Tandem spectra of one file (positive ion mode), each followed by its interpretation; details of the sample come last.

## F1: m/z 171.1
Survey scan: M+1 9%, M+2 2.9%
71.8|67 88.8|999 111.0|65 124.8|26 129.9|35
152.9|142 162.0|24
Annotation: Tentative composition C9H19N2O+. This spectrum alone may not be enough to confirm it. RT 859 s. Energy setting: 35.

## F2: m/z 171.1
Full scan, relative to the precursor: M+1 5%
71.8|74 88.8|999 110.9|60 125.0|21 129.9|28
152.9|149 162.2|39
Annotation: Tentative composition C9H19N2O+. This spectrum alone may not be enough to confirm it. RT 867 s. Energy setting: 35.

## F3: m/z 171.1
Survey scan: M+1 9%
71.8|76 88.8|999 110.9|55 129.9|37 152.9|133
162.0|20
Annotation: Tentative composition C9H19N2O+. This spectrum alone may not be enough to confirm it. RT 878 s. Energy setting: 35.

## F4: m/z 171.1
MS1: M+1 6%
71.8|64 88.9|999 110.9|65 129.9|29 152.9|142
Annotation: Tentative composition C9H19N2O+. This spectrum alone may not be enough to confirm it. RT 857 s. Energy setting: 35.

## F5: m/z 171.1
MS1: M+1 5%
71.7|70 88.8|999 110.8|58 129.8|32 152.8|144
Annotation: Tentative composition C9H19N2O+. This spectrum alone may not be enough to confirm it. RT 856 s. Energy setting: 35.

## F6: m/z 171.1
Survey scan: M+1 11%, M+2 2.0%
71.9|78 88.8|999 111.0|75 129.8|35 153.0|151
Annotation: Tentative composition C9H19N2O+. This spectrum alone may not be enough to confirm it. RT 882 s. Energy setting: 35.

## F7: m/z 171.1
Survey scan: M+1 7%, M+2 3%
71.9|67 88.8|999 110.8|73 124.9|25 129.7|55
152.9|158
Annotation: Tentative composition C9H19N2O+. This spectrum alone may not be enough to confirm it. RT 877 s. Energy setting: 35.

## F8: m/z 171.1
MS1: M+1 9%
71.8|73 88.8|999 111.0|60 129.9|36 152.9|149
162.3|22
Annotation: Tentative composition C9H19N2O+. This spectrum alone may not be enough to confirm it. RT 872 s. Energy setting: 35.

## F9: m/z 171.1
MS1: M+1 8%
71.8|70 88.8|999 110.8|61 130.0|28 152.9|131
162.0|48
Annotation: Tentative composition C9H19N2O+. This spectrum alone may not be enough to confirm it. RT 863 s. Energy setting: 35.

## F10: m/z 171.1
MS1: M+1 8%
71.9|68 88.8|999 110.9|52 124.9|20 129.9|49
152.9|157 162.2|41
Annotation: Tentative composition C9H19N2O+. This spectrum alone may not be enough to confirm it. RT 861 s. Energy setting: 35.

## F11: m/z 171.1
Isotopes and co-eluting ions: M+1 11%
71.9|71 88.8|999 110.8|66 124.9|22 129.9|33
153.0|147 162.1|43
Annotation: Tentative composition C9H19N2O+. This spectrum alone may not be enough to confirm it. RT 870 s. Energy setting: 35.

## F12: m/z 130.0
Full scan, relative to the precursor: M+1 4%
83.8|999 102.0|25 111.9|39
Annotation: Tentative composition C5H8NO3+. This spectrum alone may not be enough to confirm it. RT 859 s. Energy setting: 35.

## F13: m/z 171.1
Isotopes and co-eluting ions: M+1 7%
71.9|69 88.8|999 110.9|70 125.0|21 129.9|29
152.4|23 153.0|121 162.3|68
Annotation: Tentative composition C9H19N2O+. This spectrum alone may not be enough to confirm it. RT 865 s. Energy setting: 35.

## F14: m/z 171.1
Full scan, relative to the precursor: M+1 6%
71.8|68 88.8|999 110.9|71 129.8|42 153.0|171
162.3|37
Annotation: Tentative composition C9H19N2O+. This spectrum alone may not be enough to confirm it. RT 874 s. Energy setting: 35.

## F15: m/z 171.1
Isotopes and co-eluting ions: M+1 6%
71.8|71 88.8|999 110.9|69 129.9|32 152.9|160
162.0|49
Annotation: Tentative composition C9H19N2O+. This spectrum alone may not be enough to confirm it. RT 869 s. Energy setting: 35.

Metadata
Organism listed for the study: Solanum lycopersicum
Instrument: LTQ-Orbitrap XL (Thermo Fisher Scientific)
Sample: tissue: fruit; isolate: KTP001; dev stage: stage 1 fruit; organism: Solanum lycopersicum
Data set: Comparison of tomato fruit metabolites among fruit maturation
